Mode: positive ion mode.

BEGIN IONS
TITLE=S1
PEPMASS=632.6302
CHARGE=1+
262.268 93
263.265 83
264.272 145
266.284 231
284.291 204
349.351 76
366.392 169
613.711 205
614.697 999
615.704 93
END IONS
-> Best ion formula, uncertain: C42H82NO2+. Retention 58.5 min.

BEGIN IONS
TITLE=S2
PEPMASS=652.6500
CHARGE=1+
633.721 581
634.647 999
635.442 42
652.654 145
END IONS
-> Best ion formula, uncertain: C42H84NO3+. The selected precursor is its M+2 isotope peak. Retention 58.6 min.

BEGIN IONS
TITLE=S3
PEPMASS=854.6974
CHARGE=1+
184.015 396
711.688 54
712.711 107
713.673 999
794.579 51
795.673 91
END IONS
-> Best ion formula, uncertain: C50H97NO7P+. A better scan would help confirm this. Retention 58.7 min.

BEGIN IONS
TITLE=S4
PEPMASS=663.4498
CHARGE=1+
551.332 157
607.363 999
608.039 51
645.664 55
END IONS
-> Ion formula C42H64O4P+; adduct and structure open. A better scan would help confirm this. Some main peaks are unassigned, so the spectrum may be mixed. Retention 58.7 min.

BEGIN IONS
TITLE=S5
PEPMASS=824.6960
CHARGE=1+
184.015 54
632.671 58
644.665 999 C44H86NO+
645.677 41
646.694 108
662.663 438
683.647 115
765.603 201
766.607 69
END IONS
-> A weak lead: HexCer 43:2;O2, C49H93NO8, [M+H]+. A better scan would help confirm this. Retention 58.9 min.

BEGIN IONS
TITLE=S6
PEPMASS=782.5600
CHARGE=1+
184.018 218
599.547 189
641.606 83 C40H81O5+
723.525 999 C40H77NaO7P+ loss of C2H5NO
724.542 73
END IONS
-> A weak lead: PC 34:1, C42H82NO8P, [M+Na]+. A better scan would help confirm this. Retention 58.9 min.

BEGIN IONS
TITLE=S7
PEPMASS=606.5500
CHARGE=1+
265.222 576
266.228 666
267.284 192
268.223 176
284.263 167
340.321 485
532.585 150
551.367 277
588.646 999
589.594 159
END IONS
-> Best ion formula, uncertain: C39H73O4+. The selected precursor is its M+1 isotope peak. Retention 59.0 min.

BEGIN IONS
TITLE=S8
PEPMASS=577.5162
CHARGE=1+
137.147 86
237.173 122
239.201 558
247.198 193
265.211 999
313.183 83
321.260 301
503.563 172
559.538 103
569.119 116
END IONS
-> Ion formula C37H69O4+; adduct and structure open. A better scan would help confirm this. Retention 59.0 min.

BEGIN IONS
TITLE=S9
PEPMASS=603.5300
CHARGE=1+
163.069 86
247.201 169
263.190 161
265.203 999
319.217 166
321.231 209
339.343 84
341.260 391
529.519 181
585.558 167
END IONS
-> Best ion formula, uncertain: C39H71O4+. A better scan would help confirm this. Retention 59.1 min.

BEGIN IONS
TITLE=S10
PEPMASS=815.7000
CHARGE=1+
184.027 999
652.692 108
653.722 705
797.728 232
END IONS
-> Best ion formula, uncertain: C47H96N2O6P+. A better scan would help confirm this. Retention 59.1 min.

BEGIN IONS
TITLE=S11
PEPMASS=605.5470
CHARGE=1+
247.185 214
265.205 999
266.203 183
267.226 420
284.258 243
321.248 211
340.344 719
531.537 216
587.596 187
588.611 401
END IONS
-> Ion formula C39H73O4+; adduct and structure open. A better scan would help confirm this. Some main peaks are unassigned, so the spectrum may be mixed. Retention 59.2 min.

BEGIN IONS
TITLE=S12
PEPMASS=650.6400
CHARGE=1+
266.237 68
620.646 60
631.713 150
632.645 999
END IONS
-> Ion formula C42H84NO3+; adduct and structure open. A better scan would help confirm this. Some main peaks are unassigned, so the spectrum may be mixed. Retention 59.4 min.

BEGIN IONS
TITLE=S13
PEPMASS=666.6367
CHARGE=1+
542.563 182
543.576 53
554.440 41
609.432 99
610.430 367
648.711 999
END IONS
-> Best ion formula, uncertain: C42H84NO4+. Some main peaks are unassigned, so the spectrum may be mixed. Retention 59.4 min.

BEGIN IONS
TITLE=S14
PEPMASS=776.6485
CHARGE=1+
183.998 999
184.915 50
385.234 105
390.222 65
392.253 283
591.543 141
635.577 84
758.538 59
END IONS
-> Best ion formula, uncertain: C44H91NO7P+. A better scan would help confirm this. Some main peaks are unassigned, so the spectrum may be mixed. Retention 59.5 min.

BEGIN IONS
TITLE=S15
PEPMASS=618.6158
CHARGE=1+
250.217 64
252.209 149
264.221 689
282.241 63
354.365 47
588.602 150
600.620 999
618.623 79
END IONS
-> Ion formula C41H80NO2+; adduct and structure open. A better scan would help confirm this. Some main peaks are unassigned, so the spectrum may be mixed. Retention 59.5 min.

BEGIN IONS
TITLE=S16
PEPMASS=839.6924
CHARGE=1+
146.981 295 C2H5NaO4P+
184.073 110
634.647 89 C42H84NO2+
655.614 60
656.629 999
780.621 366 C44H88NNaO6P+ loss of C3H9N
END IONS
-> C47H97N2NaO6P+; most likely C47H97N2O6P as [M+Na]+. No structure assigned. Class: Sphingolipids. Retention 59.5 min.

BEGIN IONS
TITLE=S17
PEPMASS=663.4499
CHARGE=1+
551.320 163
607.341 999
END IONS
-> Ion formula C42H64O4P+; adduct and structure open. A better scan would help confirm this. Some main peaks are unassigned, so the spectrum may be mixed. Retention 59.7 min.

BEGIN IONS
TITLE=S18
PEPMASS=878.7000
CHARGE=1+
183.996 999
577.646 73
578.579 41
579.536 94
605.669 78
737.676 703 C48H90NaO3+
761.655 87
819.652 298
860.822 51
861.757 57
END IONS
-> Best ion formula, uncertain: C50H97NNaO9+. This ion alone may not settle the call. Retention 59.8 min.

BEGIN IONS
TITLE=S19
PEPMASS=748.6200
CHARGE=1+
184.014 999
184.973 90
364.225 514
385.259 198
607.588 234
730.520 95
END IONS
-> Best ion formula, uncertain: C42H87NO7P+. A better scan would help confirm this. Retention 59.8 min.

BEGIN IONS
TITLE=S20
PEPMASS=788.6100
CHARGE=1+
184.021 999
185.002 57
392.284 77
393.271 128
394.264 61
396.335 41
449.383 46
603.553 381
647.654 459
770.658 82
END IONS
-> Best ion formula, uncertain: C44H87NO8P+. A better scan would help confirm this. Retention 59.8 min.

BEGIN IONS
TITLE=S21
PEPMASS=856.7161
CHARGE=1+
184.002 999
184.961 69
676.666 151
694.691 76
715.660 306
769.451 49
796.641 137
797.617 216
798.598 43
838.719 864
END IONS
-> Best ion formula, uncertain: C50H98NO9+. A better scan would help confirm this. Retention 59.9 min.

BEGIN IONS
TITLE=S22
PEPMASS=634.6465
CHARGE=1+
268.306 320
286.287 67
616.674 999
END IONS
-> Best ion formula, uncertain: C42H84NO2+. A better scan would help confirm this. Some main peaks are unassigned, so the spectrum may be mixed. Retention 59.9 min.

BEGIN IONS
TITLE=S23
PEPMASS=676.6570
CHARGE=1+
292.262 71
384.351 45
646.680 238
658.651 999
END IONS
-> Ion formula C44H86NO3+; adduct and structure open. A better scan would help confirm this. Retention 60.0 min.

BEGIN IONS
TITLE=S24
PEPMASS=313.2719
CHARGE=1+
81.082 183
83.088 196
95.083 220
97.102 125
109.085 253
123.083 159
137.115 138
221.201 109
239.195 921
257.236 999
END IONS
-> Best ion formula, uncertain: C19H37O3+. A better scan would help confirm this. Some main peaks are unassigned, so the spectrum may be mixed. Retention 60.2 min.

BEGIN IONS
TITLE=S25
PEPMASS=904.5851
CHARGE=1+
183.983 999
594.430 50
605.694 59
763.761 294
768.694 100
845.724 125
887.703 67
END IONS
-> Best ion formula, uncertain: C47H87NO13P+. A better scan would help confirm this. Some main peaks are unassigned, so the spectrum may be mixed. Retention 60.2 min.

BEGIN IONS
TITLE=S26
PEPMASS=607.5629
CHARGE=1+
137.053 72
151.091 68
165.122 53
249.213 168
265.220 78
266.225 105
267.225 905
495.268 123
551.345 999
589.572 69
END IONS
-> Ion formula C39H75O4+; adduct and structure open. A better scan would help confirm this. Retention 60.3 min.

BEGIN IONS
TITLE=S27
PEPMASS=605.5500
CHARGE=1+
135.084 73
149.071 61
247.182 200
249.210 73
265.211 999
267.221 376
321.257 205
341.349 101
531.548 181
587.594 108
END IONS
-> Best ion formula, uncertain: C39H73O4+. A better scan would help confirm this. Retention 60.3 min.

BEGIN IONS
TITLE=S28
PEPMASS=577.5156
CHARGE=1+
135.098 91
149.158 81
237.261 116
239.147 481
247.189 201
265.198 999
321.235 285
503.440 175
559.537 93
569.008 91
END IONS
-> Ion formula C37H69O4+; adduct and structure open. A better scan would help confirm this. Retention 60.3 min.

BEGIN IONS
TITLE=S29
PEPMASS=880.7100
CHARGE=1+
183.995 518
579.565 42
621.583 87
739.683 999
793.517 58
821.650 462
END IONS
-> Ion formula C52H99NO7P+; adduct and structure open. A better scan would help confirm this. Retention 60.4 min.

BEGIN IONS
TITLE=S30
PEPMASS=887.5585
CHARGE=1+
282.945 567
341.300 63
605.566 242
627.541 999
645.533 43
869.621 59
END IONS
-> Best ion formula, uncertain: C47H84O13P+. A better scan would help confirm this. Retention 60.5 min.

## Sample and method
Source: Homo sapiens
MS platform: LTQ Orbitrap Velos
Study design: Lipidomics of human 2B4 cells mock-infected or infected with icSARS-CoV or the icSARS-CoV delta ORF6 mutant at MOI 5. Cells were harvested over a time course from 0 to 72 h post-infection, with replicates per group.
Preparation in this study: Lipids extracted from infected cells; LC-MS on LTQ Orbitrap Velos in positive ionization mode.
Strain: 2B4
Method: lipidomics, positive ionization, LTQ Orbitrap Velos
Material: cells
Time: 60 h post-infection
Dose: MOI 5
Treatment: icSARS-CoV delta ORF6 mutant infection
Title: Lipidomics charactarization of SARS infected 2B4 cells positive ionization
